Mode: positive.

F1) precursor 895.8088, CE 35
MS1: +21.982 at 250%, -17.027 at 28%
m/z: 95.0852 | I: 36 = C7H11+
m/z: 109.1009 | I: 32 = C8H13+
m/z: 121.1010 | I: 14 = C9H13+
m/z: 135.1165 | I: 12 = C10H15+
m/z: 263.2365 | I: 13 = C18H31O+
m/z: 264.2402 | I: 18
m/z: 313.2739 | I: 12 = C19H37O3+
m/z: 493.3890 | I: 48
m/z: 494.3926 | I: 57
m/z: 552.5070 | I: 16
m/z: 575.5007 | I: 19
m/z: 576.5062 | I: 65
m/z: 577.5122 | I: 64 = C32H69N2O6+
m/z: 578.5179 | I: 78
m/z: 579.5255 | I: 71
m/z: 580.5284 | I: 46 = C36H70NO4+
m/z: 602.5223 | I: 51
m/z: 603.5267 | I: 94
m/z: 604.5306 | I: 100
m/z: 613.4814 | I: 15
m/z: 639.4948 | I: 13
m/z: 860.7670 | I: 83 = C54H102NO6+ (loss of H2O + NH3)
What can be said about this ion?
Tentative composition C54H107N2O7+. Another ion of the same compound would help confirm this. RT 649 s.

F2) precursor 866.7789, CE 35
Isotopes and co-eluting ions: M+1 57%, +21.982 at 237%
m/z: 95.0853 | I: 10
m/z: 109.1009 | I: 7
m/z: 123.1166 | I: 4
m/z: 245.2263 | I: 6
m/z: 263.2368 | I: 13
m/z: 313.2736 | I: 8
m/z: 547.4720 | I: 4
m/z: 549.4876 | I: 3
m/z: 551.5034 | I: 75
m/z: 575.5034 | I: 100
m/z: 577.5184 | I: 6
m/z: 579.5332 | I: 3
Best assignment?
Tentative composition C53H104NO7+. Much of the strong signal is not assigned to this ion. RT 650 s.

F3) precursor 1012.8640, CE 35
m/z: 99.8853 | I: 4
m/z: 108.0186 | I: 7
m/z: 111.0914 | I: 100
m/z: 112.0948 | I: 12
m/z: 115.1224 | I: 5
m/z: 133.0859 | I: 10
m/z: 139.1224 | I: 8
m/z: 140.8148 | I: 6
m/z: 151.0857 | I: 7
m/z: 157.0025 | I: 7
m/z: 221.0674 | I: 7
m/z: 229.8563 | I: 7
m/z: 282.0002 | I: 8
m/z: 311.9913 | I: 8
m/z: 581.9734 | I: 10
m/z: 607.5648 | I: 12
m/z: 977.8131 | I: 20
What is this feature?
By mass alone: 139.1224 C8H15N2+, 133.0859 C6H13O3+, 111.0914 C6H11N2+, 108.0186 C4H2N3O+. RT 651 s.

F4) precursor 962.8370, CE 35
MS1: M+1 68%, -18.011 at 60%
m/z: 109.1009 | I: 15 = C8H13+
m/z: 135.1167 | I: 12 = C10H15+
m/z: 151.1112 | I: 12 = C10H15O+
m/z: 193.1222 | I: 11 = C12H17O2+
m/z: 261.2225 | I: 12
m/z: 265.2520 | I: 14 = C18H33O+
m/z: 277.2162 | I: 26 = C18H29O2+
m/z: 339.2902 | I: 16 = C24H37N+•
m/z: 341.3059 | I: 15 = C24H39N+•
m/z: 351.2526 | I: 10 = C21H35O4+
m/z: 599.5037 | I: 11
m/z: 601.5153 | I: 26
m/z: 603.5317 | I: 34 = C39H71O4+
m/z: 605.5499 | I: 95 = C39H73O4+
m/z: 615.4971 | I: 59
m/z: 617.5130 | I: 100 = C39H69O5+
m/z: 629.4788 | I: 19
m/z: 632.5668 | I: 14
m/z: 633.5807 | I: 14 = C41H77O4+
m/z: 643.5298 | I: 16
m/z: 645.5416 | I: 17 = C41H73O5+
m/z: 962.8387 | I: 20 = precursor
What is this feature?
Tentative composition C59H112NO8+. RT 651 s.

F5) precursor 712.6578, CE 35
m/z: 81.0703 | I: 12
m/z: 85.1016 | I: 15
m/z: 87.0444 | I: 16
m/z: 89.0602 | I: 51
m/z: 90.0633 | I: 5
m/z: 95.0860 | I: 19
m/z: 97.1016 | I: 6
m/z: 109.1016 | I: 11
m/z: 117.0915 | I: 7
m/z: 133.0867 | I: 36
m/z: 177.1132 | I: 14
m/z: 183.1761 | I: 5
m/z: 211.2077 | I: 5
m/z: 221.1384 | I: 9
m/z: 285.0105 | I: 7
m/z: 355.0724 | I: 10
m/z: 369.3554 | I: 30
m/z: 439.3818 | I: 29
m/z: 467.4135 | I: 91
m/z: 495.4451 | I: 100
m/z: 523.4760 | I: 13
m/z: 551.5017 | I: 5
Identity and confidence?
By mass alone: 109.1016 C8H13+, 89.0602 C4H9O2+, 87.0444 C4H7O2+, 85.1016 C6H13+, 81.0703 C6H9+. Commonly read as 89.0602 (polyethylene glycol unit), though other structures fit. The spectrum may be mixed. RT 652 s.

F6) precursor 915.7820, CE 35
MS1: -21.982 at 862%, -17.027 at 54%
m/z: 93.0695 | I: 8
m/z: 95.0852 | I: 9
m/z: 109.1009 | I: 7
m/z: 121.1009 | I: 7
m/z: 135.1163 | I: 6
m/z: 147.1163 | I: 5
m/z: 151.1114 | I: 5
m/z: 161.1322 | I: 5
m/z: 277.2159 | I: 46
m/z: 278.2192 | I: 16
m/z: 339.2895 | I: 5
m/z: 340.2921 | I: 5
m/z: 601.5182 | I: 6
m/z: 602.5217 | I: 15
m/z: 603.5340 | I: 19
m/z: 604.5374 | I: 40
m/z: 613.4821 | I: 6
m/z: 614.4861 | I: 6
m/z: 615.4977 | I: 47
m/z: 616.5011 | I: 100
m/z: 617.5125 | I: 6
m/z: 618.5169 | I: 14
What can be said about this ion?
The ion is C57H104NO7+. What was isolated is the M+1 isotope of that ion. RT 652 s.

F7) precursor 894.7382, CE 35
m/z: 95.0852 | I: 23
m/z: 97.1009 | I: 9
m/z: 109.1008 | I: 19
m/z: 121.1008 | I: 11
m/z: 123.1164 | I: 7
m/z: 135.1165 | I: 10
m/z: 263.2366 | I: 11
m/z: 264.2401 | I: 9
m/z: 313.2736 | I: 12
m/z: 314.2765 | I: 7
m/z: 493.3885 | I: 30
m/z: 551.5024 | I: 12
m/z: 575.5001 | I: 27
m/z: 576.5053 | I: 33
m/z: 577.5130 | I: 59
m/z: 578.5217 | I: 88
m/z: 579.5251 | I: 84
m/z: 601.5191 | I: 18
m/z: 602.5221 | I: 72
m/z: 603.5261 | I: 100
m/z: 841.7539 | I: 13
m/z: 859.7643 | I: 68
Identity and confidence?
By mass alone: 135.1165 C10H15+, 123.1164 C9H15+, 121.1008 C9H13+, 109.1008 C8H13+, 97.1009 C7H13+, 95.0852 C7H11+. The spectrum may be mixed. RT 653 s.

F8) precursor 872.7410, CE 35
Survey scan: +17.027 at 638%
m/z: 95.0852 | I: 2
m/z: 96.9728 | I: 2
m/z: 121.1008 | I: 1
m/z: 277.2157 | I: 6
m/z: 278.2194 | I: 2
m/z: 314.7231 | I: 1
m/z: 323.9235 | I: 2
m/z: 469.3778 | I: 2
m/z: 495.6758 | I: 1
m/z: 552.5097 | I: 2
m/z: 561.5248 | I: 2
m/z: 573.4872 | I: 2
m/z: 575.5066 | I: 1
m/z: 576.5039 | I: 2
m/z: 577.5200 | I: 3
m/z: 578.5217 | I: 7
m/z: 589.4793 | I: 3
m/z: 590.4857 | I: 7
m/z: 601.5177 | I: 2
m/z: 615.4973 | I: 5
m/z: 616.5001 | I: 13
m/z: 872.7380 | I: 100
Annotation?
Tentative composition C55H99O7+. What was isolated is the M+1 isotope of that ion. RT 653 s.

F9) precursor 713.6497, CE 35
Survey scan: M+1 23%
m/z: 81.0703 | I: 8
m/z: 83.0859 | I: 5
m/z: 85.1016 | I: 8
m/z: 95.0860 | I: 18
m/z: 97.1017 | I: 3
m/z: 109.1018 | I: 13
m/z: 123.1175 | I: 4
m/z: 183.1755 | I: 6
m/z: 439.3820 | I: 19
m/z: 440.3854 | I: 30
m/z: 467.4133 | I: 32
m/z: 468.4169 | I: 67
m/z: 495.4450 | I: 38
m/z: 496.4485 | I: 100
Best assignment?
Tentative composition C43H86NO6+. RT 654 s.

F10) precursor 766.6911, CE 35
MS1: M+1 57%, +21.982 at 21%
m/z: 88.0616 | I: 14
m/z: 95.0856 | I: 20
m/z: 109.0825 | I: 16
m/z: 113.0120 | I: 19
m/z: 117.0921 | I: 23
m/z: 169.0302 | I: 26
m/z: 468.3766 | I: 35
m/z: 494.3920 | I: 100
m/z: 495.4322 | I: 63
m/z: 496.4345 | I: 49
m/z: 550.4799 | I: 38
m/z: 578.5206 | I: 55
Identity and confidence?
Tentative composition C47H92NO6+. RT 654 s.

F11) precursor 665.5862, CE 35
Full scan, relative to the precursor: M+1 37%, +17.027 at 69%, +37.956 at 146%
m/z: 81.0698 | I: 13 = C6H9+
m/z: 89.0596 | I: 13
m/z: 95.0853 | I: 9 = C7H11+
m/z: 109.1008 | I: 9 = C8H13+
m/z: 121.1008 | I: 5 = C9H13+
m/z: 133.0857 | I: 13
m/z: 135.1167 | I: 7 = C10H15+
m/z: 147.1167 | I: 15 = C11H15+
m/z: 149.1320 | I: 5 = C11H17+
m/z: 161.1323 | I: 18 = C12H17+
m/z: 175.1480 | I: 9 = C13H19+
m/z: 183.1381 | I: 8 = C11H19O2+
m/z: 259.2418 | I: 4 = C19H31+
m/z: 277.2165 | I: 7 = C18H29O2+
m/z: 279.2320 | I: 19 = C18H31O2+
m/z: 287.2747 | I: 5
m/z: 297.2422 | I: 5 = C18H33O3+
m/z: 369.3521 | I: 100 = C27H45+
m/z: 496.2651 | I: 5
m/z: 497.2732 | I: 7
m/z: 553.3313 | I: 5
m/z: 648.4385 | I: 4
What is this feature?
C45H77O3+; most likely C45H76O3 as [M+H]+. No structure assigned. Class: Steroids and steroid derivatives. RT 655 s.

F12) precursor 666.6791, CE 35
m/z: 81.0698 | I: 14 = C6H9+
m/z: 87.0440 | I: 12 = C4H7O2+
m/z: 89.0595 | I: 35
m/z: 95.0854 | I: 19 = C7H11+
m/z: 97.1011 | I: 8 = C7H13+
m/z: 133.0858 | I: 18
m/z: 147.1167 | I: 13 = C11H15+
m/z: 161.1324 | I: 17 = C12H17+
m/z: 175.1477 | I: 10 = C13H19+
m/z: 177.1119 | I: 8
m/z: 178.0624 | I: 7
m/z: 183.1377 | I: 7 = C11H19O2+
m/z: 223.9175 | I: 7
m/z: 233.2249 | I: 7 = C17H29+
m/z: 280.2357 | I: 8
m/z: 311.2937 | I: 7 = C20H39O2+
m/z: 369.3522 | I: 54
m/z: 370.3556 | I: 61
m/z: 382.4029 | I: 8 = C25H52NO+
m/z: 461.9424 | I: 9
m/z: 648.6650 | I: 100 = C43H86NO2+ (loss of H2O)
m/z: 666.6757 | I: 23 = precursor
Which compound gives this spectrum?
C43H88NO3+; most likely C43H87NO3 as [M+H]+. No structure assigned. Class: Sphingolipids. The spectrum may be mixed. RT 655 s.

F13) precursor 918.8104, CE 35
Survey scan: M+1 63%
m/z: 93.0696 | I: 4
m/z: 95.0853 | I: 11 = C7H11+
m/z: 97.1009 | I: 4 = C7H13+
m/z: 109.1009 | I: 5 = C8H13+
m/z: 121.1009 | I: 6 = C9H13+
m/z: 135.1165 | I: 6 = C10H15+
m/z: 263.2367 | I: 6 = C18H31O+
m/z: 265.2526 | I: 4
m/z: 339.2896 | I: 13 = C21H39O3+
m/z: 527.4819 | I: 5 = C36H63O2+
m/z: 545.4925 | I: 4
m/z: 577.5184 | I: 4
m/z: 591.4980 | I: 4
m/z: 599.5034 | I: 3
m/z: 601.5189 | I: 100 = C39H69O4+
m/z: 603.5345 | I: 55 = C39H71O4+
m/z: 605.5475 | I: 4 = C39H73O4+
m/z: 617.5131 | I: 7 = C39H69O5+
m/z: 618.5171 | I: 4
m/z: 619.5208 | I: 6
m/z: 865.7632 | I: 8 = C57H101O5+ (loss of 2 H2O + NH3)
m/z: 883.7741 | I: 51 = C57H103O6+ (loss of H2O + NH3)
Which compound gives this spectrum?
C57H108NO7+; most likely C57H104O7 as [M+NH4]+. No structure assigned. Class: Glycerolipids. RT 655 s.

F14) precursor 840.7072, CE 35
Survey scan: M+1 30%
m/z: 95.0852 | I: 5 = C7H11+
m/z: 109.1008 | I: 14 = C8H13+
m/z: 119.0853 | I: 4
m/z: 155.1065 | I: 3
m/z: 467.3733 | I: 100 = C28H51O5+
m/z: 509.4199 | I: 17 = C31H57O5+
m/z: 521.4479 | I: 3
m/z: 551.5027 | I: 36 = C35H67O4+
Identity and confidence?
Tentative composition C53H94NO6+. RT 655 s.

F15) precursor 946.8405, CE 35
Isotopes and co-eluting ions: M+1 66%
m/z: 95.0853 | I: 9 = C7H11+
m/z: 107.0853 | I: 5 = C8H11+
m/z: 109.1009 | I: 6 = C8H13+
m/z: 121.1008 | I: 8 = C9H13+
m/z: 135.1162 | I: 6 = C10H15+
m/z: 243.2108 | I: 5 = C18H27+
m/z: 261.2210 | I: 12 = C18H29O+
m/z: 263.2369 | I: 9 = C18H31O+
m/z: 265.2517 | I: 5 = C18H33O+
m/z: 339.2901 | I: 9
m/z: 599.5043 | I: 13
m/z: 601.5185 | I: 100 = C39H69O4+
m/z: 603.5342 | I: 67 = C39H71O4+
m/z: 604.5382 | I: 5
m/z: 605.5488 | I: 21 = C39H73O4+
m/z: 618.5153 | I: 9
m/z: 619.5202 | I: 10
m/z: 629.5418 | I: 5
m/z: 865.7631 | I: 7 = C57H101O5+ (loss of C2H11NO2)
m/z: 883.7744 | I: 21 = C57H103O6+ (loss of C2H9NO)
m/z: 928.8323 | I: 7 = C59H110NO6+ (loss of H2O)
m/z: 946.8482 | I: 5 = precursor
What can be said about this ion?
Tentative composition C59H112NO7+. RT 656 s.

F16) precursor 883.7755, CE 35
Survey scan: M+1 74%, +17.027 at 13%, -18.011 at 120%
m/z: 95.0853 | I: 12 = C7H11+
m/z: 97.1009 | I: 5 = C7H13+
m/z: 107.0852 | I: 4 = C8H11+
m/z: 109.1009 | I: 9 = C8H13+
m/z: 119.0853 | I: 4 = C9H11+
m/z: 121.1009 | I: 8 = C9H13+
m/z: 135.1166 | I: 5 = C10H15+
m/z: 261.2213 | I: 6 = C18H29O+
m/z: 273.1848 | I: 18 = C18H25O2+
m/z: 274.1881 | I: 8
m/z: 339.2900 | I: 6 = C21H39O3+
m/z: 527.4822 | I: 6 = C36H63O2+
m/z: 545.4926 | I: 5 = C36H65O3+
m/z: 575.5037 | I: 6 = C37H67O4+
m/z: 576.5078 | I: 12 = C37H68O4+•
m/z: 584.4394 | I: 9
m/z: 599.5034 | I: 15 = C39H67O4+
m/z: 601.5189 | I: 26 = C39H69O4+
m/z: 612.4703 | I: 9
m/z: 865.7641 | I: 14 = C57H101O5+ (loss of H2O)
m/z: 866.6957 | I: 32
m/z: 883.7748 | I: 100 = precursor
Which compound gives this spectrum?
Tentative composition C57H103O6+. Class: Glycerolipids. RT 657 s.

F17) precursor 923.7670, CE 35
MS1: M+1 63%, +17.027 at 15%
m/z: 95.0852 | I: 2 = C7H11+
m/z: 109.1009 | I: 2 = C8H13+
m/z: 263.2365 | I: 1 = C18H31O+
m/z: 320.2274 | I: 1
m/z: 321.2395 | I: 2 = C18H34NaO3+
m/z: 493.3893 | I: 5 = C30H53O5+
m/z: 494.3920 | I: 7
m/z: 536.4379 | I: 1
m/z: 578.5170 | I: 1
m/z: 590.5229 | I: 2
m/z: 591.5334 | I: 2 = C38H71O4+
m/z: 592.5375 | I: 4
m/z: 601.5180 | I: 2 = C39H69O4+
m/z: 602.5221 | I: 2
m/z: 603.5339 | I: 2 = C39H71O4+
m/z: 604.5369 | I: 3
m/z: 625.5168 | I: 1
m/z: 639.4973 | I: 1
m/z: 641.5106 | I: 8
m/z: 872.7807 | I: 1 = C56H104O6+•
m/z: 877.7234 | I: 2 = C55H98NaO6+ (loss of C2H6O)
m/z: 923.7650 | I: 100 = precursor
What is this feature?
Tentative composition C57H104NaO7+. RT 657 s.

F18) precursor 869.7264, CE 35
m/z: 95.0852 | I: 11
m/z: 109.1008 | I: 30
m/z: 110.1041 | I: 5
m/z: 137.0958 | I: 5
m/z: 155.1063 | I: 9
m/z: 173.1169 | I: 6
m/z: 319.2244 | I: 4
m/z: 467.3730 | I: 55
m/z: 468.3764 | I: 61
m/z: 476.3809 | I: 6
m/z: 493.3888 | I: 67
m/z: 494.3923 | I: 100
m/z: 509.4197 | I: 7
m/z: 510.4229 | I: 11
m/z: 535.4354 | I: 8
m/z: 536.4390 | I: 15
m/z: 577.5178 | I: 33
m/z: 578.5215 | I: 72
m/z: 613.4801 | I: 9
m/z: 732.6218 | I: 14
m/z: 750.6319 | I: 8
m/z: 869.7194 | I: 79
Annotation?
By mass alone: 173.1169 C9H17O3+, 155.1063 C9H15O2+, 109.1008 C8H13+, 95.0852 C7H11+. The spectrum may be mixed. RT 658 s.

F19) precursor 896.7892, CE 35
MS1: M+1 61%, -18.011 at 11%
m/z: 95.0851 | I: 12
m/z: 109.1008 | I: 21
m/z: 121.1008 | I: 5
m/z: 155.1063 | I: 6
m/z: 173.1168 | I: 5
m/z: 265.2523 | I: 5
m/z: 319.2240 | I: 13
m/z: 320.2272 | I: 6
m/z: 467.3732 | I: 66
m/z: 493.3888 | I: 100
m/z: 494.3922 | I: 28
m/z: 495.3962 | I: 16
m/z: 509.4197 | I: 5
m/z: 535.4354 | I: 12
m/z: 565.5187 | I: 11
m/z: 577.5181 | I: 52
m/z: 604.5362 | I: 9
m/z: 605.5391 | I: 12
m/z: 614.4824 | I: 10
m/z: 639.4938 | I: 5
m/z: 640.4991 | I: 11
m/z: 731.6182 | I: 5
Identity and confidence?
By mass alone: 155.1063 C9H15O2+, 109.1008 C8H13+, 95.0851 C7H11+. RT 658 s.

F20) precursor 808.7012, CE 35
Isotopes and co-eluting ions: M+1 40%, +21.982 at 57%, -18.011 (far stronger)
m/z: 88.0755 | I: 18
m/z: 95.0853 | I: 13 = C7H11+
m/z: 97.1010 | I: 5 = C7H13+
m/z: 109.1009 | I: 20 = C8H13+
m/z: 109.1044 | I: 4
m/z: 111.1169 | I: 4
m/z: 119.0852 | I: 4
m/z: 121.1010 | I: 4 = C9H13+
m/z: 155.1060 | I: 6 = C9H15O2+
m/z: 226.9950 | I: 4
m/z: 265.2523 | I: 5 = C18H33O+
m/z: 303.1137 | I: 4
m/z: 440.0196 | I: 4
m/z: 467.3737 | I: 60 = C28H51O5+
m/z: 493.3890 | I: 84 = C30H53O5+
m/z: 509.4205 | I: 9 = C31H57O5+
m/z: 535.4361 | I: 6 = C33H59O5+
m/z: 548.6752 | I: 5
m/z: 549.4872 | I: 41 = C35H65O4+
m/z: 561.1804 | I: 5
m/z: 577.5186 | I: 100 = C37H69O4+
m/z: 731.6155 | I: 8 = C46H83O6+ (loss of C3H11NO)
Best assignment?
Tentative composition C49H94NO7+. RT 659 s.

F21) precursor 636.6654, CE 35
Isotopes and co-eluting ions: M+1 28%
m/z: 83.0853 | I: 4
m/z: 87.0439 | I: 4
m/z: 89.0595 | I: 16
m/z: 97.1009 | I: 4 = C7H13+
m/z: 117.0910 | I: 4
m/z: 133.0856 | I: 11
m/z: 177.1118 | I: 6
m/z: 268.2997 | I: 100 = C18H38N+
m/z: 286.3104 | I: 9 = C18H40NO+
m/z: 296.3308 | I: 5 = C20H42N+
m/z: 368.3889 | I: 21 = C24H50NO+
m/z: 618.6547 | I: 38 = C42H84NO+ (loss of H2O)
m/z: 636.6656 | I: 50 = precursor
Identity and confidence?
C42H86NO2+; most likely C42H85NO2 as [M+H]+. No structure assigned. RT 659 s.
Structure candidates for C42H85NO2 [M+H]+, most likely first: N-[(2S,3R)-3-hydroxyoctadecan-2-yl]tetracosanamide, CCCCCCCCCCCCCCCCCCCCCCCC(=O)NC(C)C(O)CCCCCCCCCCCCCCC, p=0.30; N-(1-hydroxyoctadecan-2-yl)tetracosanamide, CCCCCCCCCCCCCCCCCCCCCCCC(=O)NC(CO)CCCCCCCCCCCCCCCC, p=0.05; other, p=0.65

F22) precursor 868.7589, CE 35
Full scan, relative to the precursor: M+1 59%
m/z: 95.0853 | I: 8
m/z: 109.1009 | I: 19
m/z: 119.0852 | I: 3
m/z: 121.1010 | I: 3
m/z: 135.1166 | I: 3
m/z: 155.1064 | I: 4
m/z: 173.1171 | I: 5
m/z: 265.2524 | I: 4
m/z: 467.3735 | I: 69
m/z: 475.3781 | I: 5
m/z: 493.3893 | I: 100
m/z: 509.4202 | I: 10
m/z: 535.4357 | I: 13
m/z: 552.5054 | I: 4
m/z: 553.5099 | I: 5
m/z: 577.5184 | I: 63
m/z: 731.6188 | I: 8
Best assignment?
By mass alone: 109.1009 C8H13+, 95.0853 C7H11+. RT 659 s.

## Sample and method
Species: Homo sapiens
Instrument: Obitrap ID-X Tribrid
Run details: time: 2-10 days (fresh, pre-placement); material: tibial bone; method: reversed-phase C18, positive ESI, lipidomics; decomposition stage: Fresh; clinical group: deceased body donor
Data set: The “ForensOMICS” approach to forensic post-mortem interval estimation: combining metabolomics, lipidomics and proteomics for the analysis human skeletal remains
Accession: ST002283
